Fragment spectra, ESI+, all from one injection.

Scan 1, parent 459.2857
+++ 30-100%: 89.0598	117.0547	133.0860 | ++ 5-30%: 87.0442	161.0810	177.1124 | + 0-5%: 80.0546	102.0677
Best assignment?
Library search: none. No confident formula. By mass alone: 161.0810 C7H13O4+, 133.0860 C6H13O3+, 117.0547 C5H9O3+, 89.0598 C4H9O2+, 87.0442 C4H7O2+. Often a marker: 133.0860 (polyethylene glycol unit), 89.0598 (polyethylene glycol unit); isomers are possible. Observed at 340 s.

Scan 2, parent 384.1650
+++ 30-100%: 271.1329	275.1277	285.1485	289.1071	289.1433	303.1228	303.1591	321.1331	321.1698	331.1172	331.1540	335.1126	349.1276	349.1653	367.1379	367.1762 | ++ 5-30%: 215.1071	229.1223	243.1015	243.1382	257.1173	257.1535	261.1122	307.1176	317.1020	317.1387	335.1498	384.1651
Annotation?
Ion C18H26NO8+, likely [M+NH4]+ of C18H22O8; structure open. Observed at 336 s.
Fragment ions: 215.1071 = C14H15O2+ | 229.1223 = C15H17O2+ | 243.1015 = C15H15O3+ | 243.1382 = C16H19O2+ | 257.1173 = C16H17O3+ | 257.1535 = C17H21O2+ | 261.1122 = C15H17O4+ | 271.1329 = C17H19O3+ | 275.1277 = C16H19O4+ | 289.1071 = C16H17O5+ loss of C2H9NO3 | 289.1433 = C17H21O4+ loss of CH5NO4 | 303.1228 = C17H19O5+ loss of CH7NO3 | 307.1176 = C16H19O6+ loss of C2H7NO2 | 317.1020 = C17H17O6+ loss of CH9NO2 | 321.1331 = C17H21O6+ loss of CH5NO2 | 331.1172 = C18H19O6+ loss of 2 H2O + NH3 | 335.1126 = C17H19O7+ loss of CH7NO | 349.1276 = C18H21O7+ loss of H2O + NH3 | 367.1379 = C18H23O8+ loss of NH3 | 384.1651 = precursor

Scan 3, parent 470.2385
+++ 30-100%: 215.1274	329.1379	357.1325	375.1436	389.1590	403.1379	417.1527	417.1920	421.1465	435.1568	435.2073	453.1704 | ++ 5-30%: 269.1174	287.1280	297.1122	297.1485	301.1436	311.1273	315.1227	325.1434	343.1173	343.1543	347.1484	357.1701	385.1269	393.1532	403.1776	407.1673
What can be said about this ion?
Composition C23H36NO9+; not identified further. This scan alone may not settle the call. Observed at 377 s.

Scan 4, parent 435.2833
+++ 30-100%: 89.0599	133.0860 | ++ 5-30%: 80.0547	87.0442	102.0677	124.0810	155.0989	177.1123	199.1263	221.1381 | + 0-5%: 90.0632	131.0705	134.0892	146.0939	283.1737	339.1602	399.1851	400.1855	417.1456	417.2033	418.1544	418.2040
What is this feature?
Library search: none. No confident formula. By mass alone: 133.0860 C6H13O3+, 89.0599 C4H9O2+, 87.0442 C4H7O2+. Often a marker: 133.0860 (polyethylene glycol unit), 89.0599 (polyethylene glycol unit); isomers are possible. Observed at 346 s.

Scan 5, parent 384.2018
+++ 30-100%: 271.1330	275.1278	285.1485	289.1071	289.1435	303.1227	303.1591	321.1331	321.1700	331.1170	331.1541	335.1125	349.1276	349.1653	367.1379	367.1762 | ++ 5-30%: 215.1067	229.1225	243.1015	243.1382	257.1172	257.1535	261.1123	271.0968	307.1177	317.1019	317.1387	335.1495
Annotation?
Ion C19H30NO7+, likely [M+NH4]+ of C19H26O7; structure open. Observed at 334 s.
Fragment ions: 243.1382 = C16H19O2+ | 257.1172 = C16H17O3+ | 257.1535 = C17H21O2+ | 271.0968 = C16H15O4+ | 271.1330 = C17H19O3+ | 275.1278 = C16H19O4+ | 285.1485 = C18H21O3+ loss of CH9NO4 | 289.1071 = C16H17O5+ loss of C3H13NO2 | 289.1435 = C17H21O4+ loss of C2H9NO3 | 303.1227 = C17H19O5+ loss of C2H11NO2 | 303.1591 = C18H23O4+ loss of CH7NO3 | 307.1177 = C16H19O6+ loss of C3H11NO | 317.1387 = C18H21O5+ loss of CH9NO2 | 321.1331 = C17H21O6+ loss of C2H9NO | 321.1700 = C18H25O5+ loss of CH5NO2 | 331.1541 = C19H23O5+ loss of 2 H2O + NH3 | 335.1495 = C18H23O6+ loss of CH7NO | 349.1653 = C19H25O6+ loss of H2O + NH3 | 367.1762 = C19H27O7+ loss of NH3

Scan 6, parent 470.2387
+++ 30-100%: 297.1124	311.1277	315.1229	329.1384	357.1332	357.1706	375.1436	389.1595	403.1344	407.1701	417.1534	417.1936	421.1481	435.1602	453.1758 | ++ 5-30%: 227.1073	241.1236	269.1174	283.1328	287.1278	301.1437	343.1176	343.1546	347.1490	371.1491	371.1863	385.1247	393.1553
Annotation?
Ion C23H36NO9+, likely [M+NH4]+ of C23H32O9; structure open. Some main peaks are unassigned, so the spectrum may be mixed. Observed at 355 s.

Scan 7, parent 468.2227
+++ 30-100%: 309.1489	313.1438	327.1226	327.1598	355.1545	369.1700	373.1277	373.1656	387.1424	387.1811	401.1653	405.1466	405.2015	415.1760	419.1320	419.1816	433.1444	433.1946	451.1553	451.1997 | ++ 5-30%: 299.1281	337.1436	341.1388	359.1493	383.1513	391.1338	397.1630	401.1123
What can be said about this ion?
Ion C23H34NO9+, likely [M+NH4]+ of C23H30O9; structure open. Observed at 361 s.

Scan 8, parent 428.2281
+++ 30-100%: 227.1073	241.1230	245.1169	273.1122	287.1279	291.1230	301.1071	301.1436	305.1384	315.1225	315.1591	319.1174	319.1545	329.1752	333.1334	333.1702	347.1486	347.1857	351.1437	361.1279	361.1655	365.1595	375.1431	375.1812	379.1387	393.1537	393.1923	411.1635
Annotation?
Ion C21H34NO8+, likely [M+NH4]+ of C21H30O8; structure open. Observed at 373 s.
Fragment ions: 227.1073 = C15H15O2+ | 301.1436 = C18H21O4+ | 315.1225 = C18H19O5+ | 315.1591 = C19H23O4+ | 319.1545 = C18H23O5+ | 329.1752 = C20H25O4+ loss of CH9NO4 | 333.1334 = C18H21O6+ loss of C3H13NO2 | 333.1702 = C19H25O5+ loss of C2H9NO3 | 347.1486 = C19H23O6+ loss of C2H11NO2 | 347.1857 = C20H27O5+ loss of CH7NO3 | 351.1437 = C18H23O7+ loss of C3H11NO | 361.1655 = C20H25O6+ loss of CH9NO2 | 365.1595 = C19H25O7+ loss of C2H9NO | 375.1812 = C21H27O6+ loss of 2 H2O + NH3 | 393.1923 = C21H29O7+ loss of H2O + NH3

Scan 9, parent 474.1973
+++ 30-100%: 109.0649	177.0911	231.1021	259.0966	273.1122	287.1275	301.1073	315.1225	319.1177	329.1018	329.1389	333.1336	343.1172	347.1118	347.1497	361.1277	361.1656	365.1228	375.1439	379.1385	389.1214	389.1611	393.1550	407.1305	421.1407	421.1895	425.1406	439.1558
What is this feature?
Ion C21H32NO11+, likely [M+NH4]+ of C21H28O11; structure open. Observed at 333 s.
Fragment ions: 109.0649 = C7H9O+ | 177.0911 = C11H13O2+ | 231.1021 = C14H15O3+ | 259.0966 = C15H15O4+ | 315.1225 = C18H19O5+ | 329.1018 = C18H17O6+ | 329.1389 = C19H21O5+ | 333.1336 = C18H21O6+ | 343.1172 = C19H19O6+ | 347.1118 = C18H19O7+ | 347.1497 = C19H23O6+ | 361.1277 = C19H21O7+ | 361.1656 = C20H25O6+ | 365.1228 = C18H21O8+ | 375.1439 = C20H23O7+ loss of CH9NO4 | 379.1385 = C19H23O8+ loss of C2H9NO3 | 393.1550 = C20H25O8+ loss of CH7NO3

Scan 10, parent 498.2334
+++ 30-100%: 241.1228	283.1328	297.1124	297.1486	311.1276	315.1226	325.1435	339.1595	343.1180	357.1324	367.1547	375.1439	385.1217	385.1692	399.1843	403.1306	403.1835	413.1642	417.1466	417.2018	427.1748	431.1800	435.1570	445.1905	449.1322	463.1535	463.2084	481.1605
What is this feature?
Composition C24H36NO10+; not identified further. This scan alone may not settle the call. Some main peaks are unassigned, so the spectrum may be mixed. Observed at 354 s.

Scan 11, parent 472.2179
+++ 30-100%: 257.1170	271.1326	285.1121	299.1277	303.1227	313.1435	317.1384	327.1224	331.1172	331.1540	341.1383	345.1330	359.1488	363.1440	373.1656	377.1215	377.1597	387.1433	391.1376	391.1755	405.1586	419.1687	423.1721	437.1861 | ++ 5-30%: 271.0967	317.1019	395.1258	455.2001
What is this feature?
Ion C22H34NO10+, likely [M+NH4]+ of C22H30O10; structure open. Observed at 368 s.

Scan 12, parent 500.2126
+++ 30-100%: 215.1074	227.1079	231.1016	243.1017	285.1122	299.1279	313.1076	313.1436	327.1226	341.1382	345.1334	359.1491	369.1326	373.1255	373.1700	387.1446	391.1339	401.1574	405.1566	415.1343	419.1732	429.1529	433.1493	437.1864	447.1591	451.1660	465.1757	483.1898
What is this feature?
Composition C23H34NO11+; not identified further. Observed at 339 s.

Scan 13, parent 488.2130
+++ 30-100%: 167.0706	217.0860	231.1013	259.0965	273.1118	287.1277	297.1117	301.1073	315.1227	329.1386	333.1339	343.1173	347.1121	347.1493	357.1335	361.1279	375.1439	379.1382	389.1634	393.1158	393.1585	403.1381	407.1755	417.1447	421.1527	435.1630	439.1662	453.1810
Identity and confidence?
Ion formula probably C22H34NO11+. Observed at 335 s.

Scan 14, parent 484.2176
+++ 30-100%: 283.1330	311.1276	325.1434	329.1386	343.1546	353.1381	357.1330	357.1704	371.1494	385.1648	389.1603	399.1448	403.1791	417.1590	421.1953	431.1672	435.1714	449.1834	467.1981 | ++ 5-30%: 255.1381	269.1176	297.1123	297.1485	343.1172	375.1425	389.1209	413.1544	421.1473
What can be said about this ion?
Composition C23H34NO10+; not identified further. Observed at 349 s.

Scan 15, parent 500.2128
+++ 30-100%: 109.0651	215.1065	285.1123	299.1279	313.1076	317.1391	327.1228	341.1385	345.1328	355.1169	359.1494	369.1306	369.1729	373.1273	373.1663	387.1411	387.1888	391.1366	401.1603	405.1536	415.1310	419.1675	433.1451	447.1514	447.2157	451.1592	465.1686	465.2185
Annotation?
Composition C23H34NO11+; not identified further. Observed at 367 s.

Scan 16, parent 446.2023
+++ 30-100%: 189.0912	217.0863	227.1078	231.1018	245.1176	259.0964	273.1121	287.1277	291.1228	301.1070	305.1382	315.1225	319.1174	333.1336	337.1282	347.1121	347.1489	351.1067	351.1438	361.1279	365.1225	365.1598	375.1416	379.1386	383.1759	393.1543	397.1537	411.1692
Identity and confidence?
Ion C20H32NO10+, likely [M+NH4]+ of C20H28O10; structure open. Observed at 331 s.
Fragment ions: 189.0912 = C12H13O2+ | 217.0863 = C13H13O3+ | 227.1078 = C15H15O2+ | 231.1018 = C14H15O3+ | 245.1176 = C15H17O3+ | 287.1277 = C17H19O4+ | 301.1070 = C17H17O5+ | 305.1382 = C17H21O5+ | 315.1225 = C18H19O5+ | 319.1174 = C17H19O6+ | 333.1336 = C18H21O6+ | 337.1282 = C17H21O7+ | 347.1121 = C18H19O7+ loss of C2H13NO3 | 347.1489 = C19H23O6+ loss of CH9NO4 | 351.1067 = C17H19O8+ loss of C3H13NO2 | 351.1438 = C18H23O7+ loss of C2H9NO3 | 361.1279 = C19H21O7+ loss of CH11NO3 | 365.1225 = C18H21O8+ loss of C2H11NO2 | 365.1598 = C19H25O7+ loss of CH7NO3 | 379.1386 = C19H23O8+ loss of CH9NO2 | 393.1543 = C20H25O8+ loss of 2 H2O + NH3

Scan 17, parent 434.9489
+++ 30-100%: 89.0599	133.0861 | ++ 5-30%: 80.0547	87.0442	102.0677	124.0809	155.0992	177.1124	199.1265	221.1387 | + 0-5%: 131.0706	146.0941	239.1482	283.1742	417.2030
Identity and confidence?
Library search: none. No confident formula. By mass alone: 133.0861 C6H13O3+, 89.0599 C4H9O2+, 87.0442 C4H7O2+. Often a marker: 133.0861 (polyethylene glycol unit), 89.0599 (polyethylene glycol unit); isomers are possible. Observed at 345 s.

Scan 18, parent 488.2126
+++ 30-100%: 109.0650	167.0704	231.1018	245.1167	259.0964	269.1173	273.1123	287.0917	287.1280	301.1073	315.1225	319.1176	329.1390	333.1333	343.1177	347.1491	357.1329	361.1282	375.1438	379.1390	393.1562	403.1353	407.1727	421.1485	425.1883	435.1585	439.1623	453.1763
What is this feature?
Ion formula probably C22H34NO11+. Observed at 357 s.
Fragment ions: 109.0650 = C7H9O+ | 167.0704 = C9H11O3+ | 231.1018 = C14H15O3+ | 245.1167 = C15H17O3+ | 259.0964 = C15H15O4+ | 329.1390 = C19H21O5+ | 343.1177 = C19H19O6+ | 347.1491 = C19H23O6+ | 357.1329 = C20H21O6+ | 361.1282 = C19H21O7+ | 375.1438 = C20H23O7+ | 379.1390 = C19H23O8+ | 421.1485 = C21H25O9+ loss of CH9NO2 | 453.1763 = C22H29O10+ loss of H2O + NH3

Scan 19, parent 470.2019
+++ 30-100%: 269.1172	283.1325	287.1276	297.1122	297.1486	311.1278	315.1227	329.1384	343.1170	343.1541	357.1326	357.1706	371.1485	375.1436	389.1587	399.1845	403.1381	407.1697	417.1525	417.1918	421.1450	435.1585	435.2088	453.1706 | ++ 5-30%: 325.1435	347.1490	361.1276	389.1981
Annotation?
Ion C22H32NO10+, likely [M+NH4]+ of C22H28O10; structure open. Observed at 368 s.
Fragment ions: 287.1276 = C17H19O4+ | 297.1486 = C19H21O3+ | 311.1278 = C19H19O4+ | 325.1435 = C20H21O4+ | 329.1384 = C19H21O5+ | 343.1170 = C19H19O6+ | 343.1541 = C20H23O5+ | 347.1490 = C19H23O6+ | 357.1326 = C20H21O6+ | 357.1706 = C21H25O5+ | 361.1276 = C19H21O7+ | 371.1485 = C21H23O6+ loss of CH9NO4 | 375.1436 = C20H23O7+ loss of C2H9NO3 | 389.1587 = C21H25O7+ loss of CH7NO3 | 403.1381 = C21H23O8+ loss of CH9NO2 | 407.1697 = C21H27O8+ loss of CH5NO2

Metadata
Source given for the study: Ocean Environmental Samples
Acquired on: Q Exactive
Sample: method: Q Exactive LC-MS
Title: 220420 PlumesBlooms EnvMetabOrbi
